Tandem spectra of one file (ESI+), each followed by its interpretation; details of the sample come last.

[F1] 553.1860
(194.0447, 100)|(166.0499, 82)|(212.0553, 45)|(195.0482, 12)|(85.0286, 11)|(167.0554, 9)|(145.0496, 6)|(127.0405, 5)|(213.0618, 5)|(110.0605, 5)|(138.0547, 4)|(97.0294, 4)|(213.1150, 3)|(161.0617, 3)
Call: [M+NH4]+ of C21H29NO15; a weak lead is DIBOA dihexose, COc1ccc2c(c1)OC(OC1OC(CO)C(O)C(OC3OC(CO)C(O)C(O)C3O)C1O)C(=O)N2O or something close to it. Class: Benzoxazines. Confidence 0.53. Eluted at 1.8 min.
Structure candidates for C21H29NO15 [M+NH4]+, most likely first: DIBOA dihexose, COc1ccc2c(c1)OC(OC1OC(CO)C(O)C(OC3OC(CO)C(O)C(O)C3O)C1O)C(=O)N2O, p=0.26 | COc1ccc2c(c1)OC(OC1OC(CO)C(O)C(O)C1O)C(=O)N2OC1OC(CO)C(O)C(O)C1O, p=0.13 | COc1ccc2c(c1)OC(OC1OC(COC3OC(CO)C(O)C(O)C3O)C(O)C(O)C1O)C(=O)N2O (in silico), p=0.05 | COc1ccc2c(c1)OC(OC1OC(CO)C(OC3OC(CO)C(O)C(O)C3O)C(O)C1O)C(=O)N2O (in silico), p=0.03 | DIMBOA + O-Hex-Hex, COc1ccc2c(c1)OC(OC1OC(CO)C(O)C(O)C1OC1OC(CO)C(O)C(O)C1O)C(=O)N2O (in silico), p=0.03 | something else, p=0.50
Annotated peaks: m/z 212.0553 C9H10NO5+ | m/z 194.0447 C9H8NO4+ | m/z 166.0499 C8H8NO3+ | m/z 145.0496 C6H9O4+ | m/z 138.0547 C7H8NO2+ | m/z 110.0605 C6H8NO+ | m/z 85.0286 C4H5O2+

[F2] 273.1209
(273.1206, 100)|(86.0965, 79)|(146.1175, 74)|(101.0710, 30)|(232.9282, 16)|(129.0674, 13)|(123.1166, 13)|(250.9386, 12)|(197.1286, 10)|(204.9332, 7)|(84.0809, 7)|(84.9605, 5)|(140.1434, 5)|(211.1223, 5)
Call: Tentative composition C13H18N2NaO3+. This ion alone may not settle the call. Confidence 0.53. Eluted at 1.9 min.
Annotated peaks: m/z 273.1206 C13H18N2NaO3+ precursor | m/z 197.1286 C10H17N2O2+ loss of C3HNaO | m/z 146.1175 C7H16NO2+ | m/z 123.1166 C9H15+ | m/z 101.0710 C4H9N2O+ | m/z 86.0965 C5H12N+ | m/z 84.0809 C5H10N+

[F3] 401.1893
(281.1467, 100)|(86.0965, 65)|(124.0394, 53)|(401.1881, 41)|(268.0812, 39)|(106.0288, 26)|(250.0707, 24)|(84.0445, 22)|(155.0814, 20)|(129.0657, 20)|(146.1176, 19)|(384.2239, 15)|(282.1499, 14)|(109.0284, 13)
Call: Tentative composition C16H30N2NaO8+. This ion alone may not settle the call. Confidence 0.61. Eluted at 1.9 min.
Annotated peaks: m/z 401.1881 C16H30N2NaO8+ precursor | m/z 281.1467 C12H22N2NaO4+ | m/z 155.0814 C7H11N2O2+ | m/z 146.1176 C7H16NO2+ | m/z 129.0657 C5H9N2O2+ | m/z 124.0394 C6H6NO2+ | m/z 109.0284 C6H5O2+ | m/z 106.0288 C6H4NO+ | m/z 86.0965 C5H12N+ | m/z 84.0445 C4H6NO+

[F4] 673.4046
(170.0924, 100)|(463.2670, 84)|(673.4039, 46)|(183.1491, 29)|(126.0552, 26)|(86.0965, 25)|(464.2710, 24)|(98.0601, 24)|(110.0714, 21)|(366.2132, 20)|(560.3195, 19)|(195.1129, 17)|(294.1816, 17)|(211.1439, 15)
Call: Small ions: 126.0552 C6H8NO2+, 98.0601 C5H8NO+, 86.0965 C5H12N+. Commonly read as 86.0965 (leucine or isoleucine immonium), though other structures fit. Eluted at 1.9 min.

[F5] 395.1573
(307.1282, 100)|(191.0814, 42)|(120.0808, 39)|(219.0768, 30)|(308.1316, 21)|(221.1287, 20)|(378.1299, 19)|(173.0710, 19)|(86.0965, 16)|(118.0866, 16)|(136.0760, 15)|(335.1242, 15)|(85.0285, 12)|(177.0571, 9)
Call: Candidate ion formulas, none certain: C17H23N4O7+ 0.67; C20H24N2NaO5+ 0.14. If C17H23N4O7+: fragments: 378.1299 C17H20N3O7+, 335.1242 C16H19N2O6+, 307.1282 C15H19N2O5+, 221.1287 C12H17N2O2+, 219.0768 C11H11N2O3+, 191.0814 C10H11N2O2+, 173.0710 C10H9N2O+, 136.0760 C8H10NO+, 120.0808 C8H10N+, 118.0866 C5H12NO2+, 86.0965 C5H12N+, 85.0285 C4H5O2+. Neutral losses: NH3 to 378.1299. Eluted at 1.9 min.

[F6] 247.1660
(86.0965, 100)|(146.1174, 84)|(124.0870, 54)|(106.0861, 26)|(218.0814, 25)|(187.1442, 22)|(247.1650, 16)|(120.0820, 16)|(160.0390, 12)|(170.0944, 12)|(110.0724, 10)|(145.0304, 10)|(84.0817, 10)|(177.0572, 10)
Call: Tentative composition C11H23N2O4+. Class: Carboxylic acids and derivatives. Confidence 0.59. Eluted at 1.9 min.
Annotated peaks: m/z 247.1650 C11H23N2O4+ precursor | m/z 187.1442 C9H19N2O2+ loss of C2H4O2 | m/z 146.1174 C7H16NO2+ | m/z 106.0861 C4H12NO2+ | m/z 86.0965 C5H12N+ | m/z 84.0817 C5H10N+

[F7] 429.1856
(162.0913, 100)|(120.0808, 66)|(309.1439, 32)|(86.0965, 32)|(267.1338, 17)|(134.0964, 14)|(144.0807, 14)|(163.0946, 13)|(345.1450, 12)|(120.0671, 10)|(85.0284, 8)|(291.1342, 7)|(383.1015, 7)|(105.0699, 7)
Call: Neutral losses: C6H10O5 to 267.1338. Small ions: 144.0807 C10H10N+, 134.0964 C9H12N+, 120.0808 C8H10N+, 105.0699 C8H9+, 86.0965 C5H12N+, 85.0284 C4H5O2+. Commonly read as 120.0808 (phenylalanine immonium), 86.0965 (leucine or isoleucine immonium), though other structures fit. Eluted at 1.9 min.

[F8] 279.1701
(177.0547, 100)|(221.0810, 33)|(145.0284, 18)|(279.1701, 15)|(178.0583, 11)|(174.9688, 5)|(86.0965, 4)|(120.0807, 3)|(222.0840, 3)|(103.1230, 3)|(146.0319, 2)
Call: Tentative composition C15H23N2O3+. Confidence 0.90. Eluted at 1.9 min.
Annotated peaks: m/z 279.1701 C15H23N2O3+ precursor | m/z 177.0547 C10H9O3+ | m/z 145.0284 C9H5O2+ | m/z 86.0965 C5H12N+

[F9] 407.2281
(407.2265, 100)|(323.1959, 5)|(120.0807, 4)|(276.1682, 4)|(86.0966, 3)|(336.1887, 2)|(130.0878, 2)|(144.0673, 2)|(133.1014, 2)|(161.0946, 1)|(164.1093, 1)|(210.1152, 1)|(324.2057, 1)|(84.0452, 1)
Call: Small ions: 133.1014 C10H13+, 120.0807 C8H10N+, 86.0966 C5H12N+, 84.0452 C4H6NO+. Commonly read as 120.0807 (phenylalanine immonium), 86.0966 (leucine or isoleucine immonium), 84.0452 (glutamate or glutamine fragment), though other structures fit. Eluted at 1.9 min.

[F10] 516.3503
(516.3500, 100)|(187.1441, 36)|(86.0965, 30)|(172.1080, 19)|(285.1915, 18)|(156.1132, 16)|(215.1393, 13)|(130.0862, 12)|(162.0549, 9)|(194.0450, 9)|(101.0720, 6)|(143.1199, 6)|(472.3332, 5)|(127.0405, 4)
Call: C23H46N7O6+; most likely C23H45N7O6 as [M+H]+. No structure assigned. Confidence 0.80. Eluted at 1.9 min.
Annotated peaks: m/z 516.3500 C23H46N7O6+ precursor | m/z 285.1915 C13H25N4O3+ | m/z 215.1393 C10H19N2O3+ | m/z 194.0450 C9H8NO4+ | m/z 187.1441 C9H19N2O2+ | m/z 172.1080 C7H14N3O2+ | m/z 162.0549 C9H8NO2+ | m/z 156.1132 C7H14N3O+ | m/z 130.0862 C6H12NO2+ | m/z 86.0965 C5H12N+

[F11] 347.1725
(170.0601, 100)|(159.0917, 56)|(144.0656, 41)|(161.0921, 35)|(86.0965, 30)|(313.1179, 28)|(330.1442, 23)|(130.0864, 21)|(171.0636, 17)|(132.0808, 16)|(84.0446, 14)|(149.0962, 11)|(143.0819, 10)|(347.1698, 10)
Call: Candidate ion formulas, none certain: C17H23N4O4+ 0.77. If C17H23N4O4+: assigned ions: 330.1442 C17H20N3O4+, 170.0601 C11H8NO+, 161.0921 C6H13N2O3+, 159.0917 C10H11N2+, 149.0962 C10H13O+, 144.0656 C6H10NO3+, 143.0819 C6H11N2O2+, 132.0808 C9H10N+, 130.0864 C6H12NO2+, 86.0965 C5H12N+, 84.0446 C4H6NO+. Eluted at 1.9 min.

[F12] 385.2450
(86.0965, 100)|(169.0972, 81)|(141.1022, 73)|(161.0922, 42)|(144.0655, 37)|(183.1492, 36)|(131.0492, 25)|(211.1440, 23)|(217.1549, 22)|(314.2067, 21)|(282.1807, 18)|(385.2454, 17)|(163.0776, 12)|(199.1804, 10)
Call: C18H33N4O5+; most likely C18H32N4O5 as [M+H]+. No structure assigned. Class: Polypeptides. A better scan would help confirm this. Confidence 0.88. Eluted at 1.9 min.
Structure candidates for C18H32N4O5 [M+H]+, most likely first: CC(C)CC(NC(=O)C1CCCN1C(=O)C(N)C(C)C)C(=O)NCC(=O)O (in silico), p=0.12 | CCC(C)C(NC(=O)C1CCCN1C(=O)C(N)C(C)C)C(=O)NCC(=O)O (in silico), p=0.03 | something else, p=0.85
Annotated peaks: m/z 385.2454 C18H33N4O5+ precursor | m/z 314.2067 C15H28N3O4+ loss of C3H5NO | m/z 282.1807 C14H24N3O3+ | m/z 217.1549 C10H21N2O3+ | m/z 211.1440 C11H19N2O2+ | m/z 199.1804 C11H23N2O+ | m/z 183.1492 C10H19N2O+ | m/z 169.0972 C8H13N2O2+ | m/z 161.0922 C6H13N2O3+ | m/z 144.0655 C6H10NO3+ | m/z 141.1022 C7H13N2O+ | m/z 131.0492 C9H7O+ | m/z 86.0965 C5H12N+

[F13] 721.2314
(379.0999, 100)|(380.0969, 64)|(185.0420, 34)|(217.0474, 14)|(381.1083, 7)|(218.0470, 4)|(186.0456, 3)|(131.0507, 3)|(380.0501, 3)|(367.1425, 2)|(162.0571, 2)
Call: Tentative composition C32H42NaO17+. Confidence 0.79. Eluted at 1.9 min.
Annotated peaks: m/z 380.0969 C14H20O12+• | m/z 379.0999 C16H20NaO9+ | m/z 217.0474 C10H10NaO4+ | m/z 185.0420 C6H10NaO5+

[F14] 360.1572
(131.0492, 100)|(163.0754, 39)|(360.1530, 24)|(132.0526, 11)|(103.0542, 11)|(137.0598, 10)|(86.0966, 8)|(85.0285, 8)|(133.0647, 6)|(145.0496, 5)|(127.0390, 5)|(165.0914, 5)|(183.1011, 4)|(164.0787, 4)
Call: Small ions: 127.0390 C6H7O3+, 103.0542 C8H7+, 86.0966 C5H12N+, 85.0285 C4H5O2+. Eluted at 1.9 min.

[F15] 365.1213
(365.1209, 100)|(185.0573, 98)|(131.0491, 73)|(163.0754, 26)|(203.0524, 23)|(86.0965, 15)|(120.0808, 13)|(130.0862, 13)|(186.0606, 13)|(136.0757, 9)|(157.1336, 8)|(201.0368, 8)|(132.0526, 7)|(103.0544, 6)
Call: Neutral losses: C6H12O6 to 185.0573. Small ions: 157.1336 C8H17N2O+, 136.0757 C8H10NO+, 120.0808 C8H10N+, 103.0544 C8H7+, 86.0965 C5H12N+. Commonly read as 86.0965 (leucine or isoleucine immonium), though other structures fit. Eluted at 1.9 min.

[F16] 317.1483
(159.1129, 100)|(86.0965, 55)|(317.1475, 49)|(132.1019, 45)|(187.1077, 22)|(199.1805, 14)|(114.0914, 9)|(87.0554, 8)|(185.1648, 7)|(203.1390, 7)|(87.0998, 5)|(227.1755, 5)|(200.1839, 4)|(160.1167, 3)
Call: C15H22N2NaO4+; most likely C15H22N2O4 as [M+Na]+. No structure assigned. This ion alone may not settle the call. Confidence 0.81. Eluted at 1.9 min.
Annotated peaks: m/z 317.1475 C15H22N2NaO4+ precursor | m/z 203.1390 C9H19N2O3+ | m/z 187.1077 C8H15N2O3+ | m/z 159.1129 C7H15N2O2+ | m/z 132.1019 C6H14NO2+ | m/z 114.0914 C6H12NO+ | m/z 87.0554 C3H7N2O+ | m/z 86.0965 C5H12N+

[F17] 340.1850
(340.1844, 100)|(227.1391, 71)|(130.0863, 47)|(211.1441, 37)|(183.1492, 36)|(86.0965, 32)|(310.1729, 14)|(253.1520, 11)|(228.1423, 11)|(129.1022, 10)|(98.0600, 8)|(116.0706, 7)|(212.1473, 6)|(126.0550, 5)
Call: Small ions: 130.0863 C6H12NO2+, 129.1022 C6H13N2O+, 126.0550 C6H8NO2+, 116.0706 C5H10NO2+, 98.0600 C5H8NO+, 86.0965 C5H12N+. Commonly read as 86.0965 (leucine or isoleucine immonium), though other structures fit. Eluted at 1.9 min.

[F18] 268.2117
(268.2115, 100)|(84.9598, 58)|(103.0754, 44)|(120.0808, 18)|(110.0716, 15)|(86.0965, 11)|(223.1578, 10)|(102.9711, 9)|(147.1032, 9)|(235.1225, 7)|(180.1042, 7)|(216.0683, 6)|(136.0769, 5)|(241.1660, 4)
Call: Tentative composition C12H30NO5+. A better scan would help confirm this. Eluted at 2.0 min.

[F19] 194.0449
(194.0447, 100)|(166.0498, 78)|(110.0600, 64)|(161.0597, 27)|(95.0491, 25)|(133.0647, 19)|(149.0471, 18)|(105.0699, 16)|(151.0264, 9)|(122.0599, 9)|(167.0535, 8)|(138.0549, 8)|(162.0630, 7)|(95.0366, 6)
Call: Composition C9H8NO4+; not identified further. Confidence 1.00. Eluted at 2.0 min.
Structure candidates, most likely first: DIMBOA, COc1ccc2c(c1)OC(O)C(=O)N2O as [M+H-H2O]+, p=0.30 | COc1ccc2c(c1)N(O)C(=O)C2=O as [M+H]+, p=0.05 | something else, p=0.65
Annotated peaks: m/z 194.0447 C9H8NO4+ precursor | m/z 166.0498 C8H8NO3+ loss of CO | m/z 151.0264 C7H5NO3+• | m/z 149.0471 C8H7NO2+• | m/z 138.0549 C7H8NO2+ loss of C2O2 | m/z 122.0599 C7H8NO+ loss of C2O3 | m/z 110.0600 C6H8NO+ loss of C3O3 | m/z 95.0491 C6H7O+ loss of C3HNO3

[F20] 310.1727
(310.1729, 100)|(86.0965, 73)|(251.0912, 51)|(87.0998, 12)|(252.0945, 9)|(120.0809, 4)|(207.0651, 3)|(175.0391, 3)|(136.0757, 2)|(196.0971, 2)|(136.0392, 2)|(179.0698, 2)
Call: C13H25N3NaO4+; most likely C13H25N3O4 as [M+Na]+. No structure assigned. This ion alone may not settle the call. Confidence 0.86. Eluted at 2.0 min.
Annotated peaks: m/z 310.1729 C13H25N3NaO4+ precursor | m/z 120.0809 C8H10N+ | m/z 86.0965 C5H12N+

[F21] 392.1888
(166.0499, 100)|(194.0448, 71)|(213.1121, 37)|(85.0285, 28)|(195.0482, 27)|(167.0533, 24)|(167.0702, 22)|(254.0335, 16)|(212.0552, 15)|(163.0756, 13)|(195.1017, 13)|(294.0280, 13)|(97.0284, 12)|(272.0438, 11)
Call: Tentative composition C17H30NO9+. A better scan would help confirm this. Confidence 0.82. Eluted at 2.0 min.
Annotated peaks: m/z 213.1121 C11H17O4+ | m/z 212.0552 C9H10NO5+ | m/z 195.1017 C11H15O3+ | m/z 194.0448 C9H8NO4+ | m/z 167.0702 C9H11O3+ | m/z 166.0499 C8H8NO3+ | m/z 163.0756 C10H11O2+ | m/z 97.0284 C5H5O2+ | m/z 85.0285 C4H5O2+

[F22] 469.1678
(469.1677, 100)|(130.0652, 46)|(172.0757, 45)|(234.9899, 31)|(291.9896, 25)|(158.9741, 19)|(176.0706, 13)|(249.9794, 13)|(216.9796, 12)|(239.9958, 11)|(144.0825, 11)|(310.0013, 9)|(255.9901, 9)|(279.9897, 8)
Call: Small ions: 130.0652 C9H8N+. Commonly read as 130.0652 (indole methylene), though other structures fit. Eluted at 2.0 min.

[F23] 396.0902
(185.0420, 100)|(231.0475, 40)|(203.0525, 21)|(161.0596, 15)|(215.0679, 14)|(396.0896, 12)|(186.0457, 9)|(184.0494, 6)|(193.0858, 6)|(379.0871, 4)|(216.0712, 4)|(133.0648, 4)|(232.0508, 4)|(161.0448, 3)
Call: Likely DIMBOA + O-Hex, COc1ccc2c(c1)OC(OC1OC(CO)C(O)C(O)C1O)C(=O)N2O or a close isomer (C15H19NO10, [M+Na]+). Confidence 0.82. Eluted at 2.0 min.
Structure candidates for C15H19NO10 [M+Na]+, most likely first: DIMBOA + O-Hex, COc1ccc2c(c1)OC(OC1OC(CO)C(O)C(O)C1O)C(=O)N2O, p=0.82 | something else, p=0.18
Annotated peaks: m/z 396.0896 C15H19NNaO10+ precursor | m/z 231.0475 C7H12NaO7+ | m/z 215.0679 C11H12NaO3+ | m/z 203.0525 C6H12NaO6+ | m/z 193.0858 C11H13O3+ | m/z 185.0420 C6H10NaO5+ | m/z 161.0596 C10H9O2+

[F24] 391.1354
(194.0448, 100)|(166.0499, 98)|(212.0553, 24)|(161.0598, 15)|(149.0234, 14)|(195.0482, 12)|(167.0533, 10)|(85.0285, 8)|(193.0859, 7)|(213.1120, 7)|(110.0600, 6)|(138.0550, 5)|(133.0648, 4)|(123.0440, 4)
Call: Likely DIMBOA + O-Hex, COc1ccc2c(c1)OC(OC1OC(CO)C(O)C(O)C1O)C(=O)N2O or a close isomer (C15H19NO10, [M+NH4]+). Class: Organooxygen compounds. Confidence 0.89. Eluted at 2.0 min.
Structure candidates for C15H19NO10 [M+NH4]+, most likely first: DIMBOA + O-Hex, COc1ccc2c(c1)OC(OC1OC(CO)C(O)C(O)C1O)C(=O)N2O, p=0.89 | something else, p=0.11
Annotated peaks: m/z 213.1120 C11H17O4+ | m/z 212.0553 C9H10NO5+ | m/z 194.0448 C9H8NO4+ | m/z 193.0859 C11H13O3+ | m/z 166.0499 C8H8NO3+ | m/z 161.0598 C10H9O2+ | m/z 149.0234 C8H5O3+ | m/z 138.0550 C7H8NO2+ | m/z 133.0648 C9H9O+ | m/z 123.0440 C7H7O2+ | m/z 110.0600 C6H8NO+ | m/z 85.0285 C4H5O2+

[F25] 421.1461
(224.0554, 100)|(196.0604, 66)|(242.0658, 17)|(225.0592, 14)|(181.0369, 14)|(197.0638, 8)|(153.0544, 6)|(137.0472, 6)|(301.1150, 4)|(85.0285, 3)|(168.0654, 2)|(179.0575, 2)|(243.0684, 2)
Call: Likely COc1ccc2c(c1OC)OC(OC1OC(CO)C(O)C(O)C1O)C(=O)N2O or a close isomer (C16H21NO11, [M+NH4]+). Class: Organooxygen compounds. Confidence 0.72. Eluted at 2.0 min.
Structure candidates for C16H21NO11 [M+NH4]+, most likely first: COc1ccc2c(c1OC)OC(OC1OC(CO)C(O)C(O)C1O)C(=O)N2O, p=0.72 | something else, p=0.28
Annotated peaks: m/z 242.0658 C10H12NO6+ | m/z 224.0554 C10H10NO5+ | m/z 196.0604 C9H10NO4+ | m/z 181.0369 C8H7NO4+• | m/z 153.0544 C8H9O3+

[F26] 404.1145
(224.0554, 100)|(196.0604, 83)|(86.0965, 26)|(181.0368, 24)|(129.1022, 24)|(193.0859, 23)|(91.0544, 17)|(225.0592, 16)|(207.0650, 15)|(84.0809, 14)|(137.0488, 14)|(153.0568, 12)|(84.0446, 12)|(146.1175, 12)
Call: Small ions: 91.0544 C7H7+, 86.0965 C5H12N+, 84.0809 C5H10N+, 84.0446 C4H6NO+. Commonly read as 91.0544 (benzyl or tropylium), 86.0965 (leucine or isoleucine immonium), though other structures fit. Eluted at 2.0 min.

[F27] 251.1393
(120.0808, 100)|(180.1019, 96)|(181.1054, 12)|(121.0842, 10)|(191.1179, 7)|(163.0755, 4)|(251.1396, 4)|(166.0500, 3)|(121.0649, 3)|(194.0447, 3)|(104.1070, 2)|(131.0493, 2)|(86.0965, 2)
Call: [M+H]+ of C13H18N2O3; a weak lead is COC(=O)C(Cc1ccccc1)NC(=O)C(C)N or something close to it. Confidence 0.62. Eluted at 2.0 min.
Structure candidates for C13H18N2O3 [M+H]+, most likely first: COC(=O)C(Cc1ccccc1)NC(=O)C(C)N, p=0.62 | something else, p=0.38
Annotated peaks: m/z 251.1396 C13H19N2O3+ precursor | m/z 191.1179 C11H15N2O+ loss of C2H4O2 | m/z 180.1019 C10H14NO2+ loss of C3H5NO | m/z 163.0755 C10H11O2+ loss of C3H8N2O | m/z 120.0808 C8H10N+

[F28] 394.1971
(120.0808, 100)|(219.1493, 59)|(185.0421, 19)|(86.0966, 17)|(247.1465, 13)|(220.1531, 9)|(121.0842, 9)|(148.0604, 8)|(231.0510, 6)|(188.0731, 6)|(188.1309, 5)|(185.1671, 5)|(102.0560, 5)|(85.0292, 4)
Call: [M+H]+ of C19H27N3O6; a weak lead is Val-Phe-Glu, CC(C)C(N)C(=O)NC(Cc1ccccc1)C(=O)NC(CCC(=O)O)C(=O)O or something close to it. Confidence 0.66. Eluted at 2.1 min.
Structure candidates for C19H27N3O6 [M+H]+, most likely first: Val-Phe-Glu, CC(C)C(N)C(=O)NC(Cc1ccccc1)C(=O)NC(CCC(=O)O)C(=O)O, p=0.66 | Phe-Val-Glu, CC(C)C(NC(=O)C(N)Cc1ccccc1)C(=O)NC(CCC(=O)O)C(=O)O, p=0.04 | something else, p=0.30
Annotated peaks: m/z 219.1493 C13H19N2O+ | m/z 148.0604 C5H10NO4+ | m/z 120.0808 C8H10N+ | m/z 86.0966 C5H12N+ | m/z 85.0292 C4H5O2+

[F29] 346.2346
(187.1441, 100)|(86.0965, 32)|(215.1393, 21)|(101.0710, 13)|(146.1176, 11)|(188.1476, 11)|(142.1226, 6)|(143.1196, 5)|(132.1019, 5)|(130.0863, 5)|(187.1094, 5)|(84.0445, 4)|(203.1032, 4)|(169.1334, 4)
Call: [M+H]+ of C16H31N3O5; a weak lead is Thr-Ile-Leu, CCC(C)C(NC(=O)C(N)C(C)O)C(=O)NC(CC(C)C)C(=O)O or something close to it. Class: Polypeptides. Confidence 0.51. Eluted at 2.1 min.
Structure candidates for C16H31N3O5 [M+H]+, most likely first: Thr-Ile-Leu, CCC(C)C(NC(=O)C(N)C(C)O)C(=O)NC(CC(C)C)C(=O)O, p=0.08 | Thr-Ile-Ile, CCC(C)C(NC(=O)C(NC(=O)C(N)C(C)O)C(C)CC)C(=O)O, p=0.05 | Thr-Leu-Leu, CC(C)CC(NC(=O)C(CC(C)C)NC(=O)C(N)C(C)O)C(=O)O, p=0.05 | Thr-Leu-Ile, CCC(C)C(NC(=O)C(CC(C)C)NC(=O)C(N)C(C)O)C(=O)O, p=0.04 | something else, p=0.78
Annotated peaks: m/z 215.1393 C10H19N2O3+ | m/z 187.1441 C9H19N2O2+ | m/z 146.1176 C7H16NO2+ | m/z 142.1226 C8H16NO+ | m/z 132.1019 C6H14NO2+ | m/z 130.0863 C6H12NO2+ | m/z 101.0710 C4H9N2O+ | m/z 86.0965 C5H12N+

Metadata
Species: Zea mays with Bacillus subtilis
Acquired on: Q-Exactive
Preparation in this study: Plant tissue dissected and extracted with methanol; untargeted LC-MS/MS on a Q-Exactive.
Treatment: Bacillus subtilis inoculation
Extract: methanol
Material: corn plant tissue
Project: Corn-Bacillus Interaction V
MassIVE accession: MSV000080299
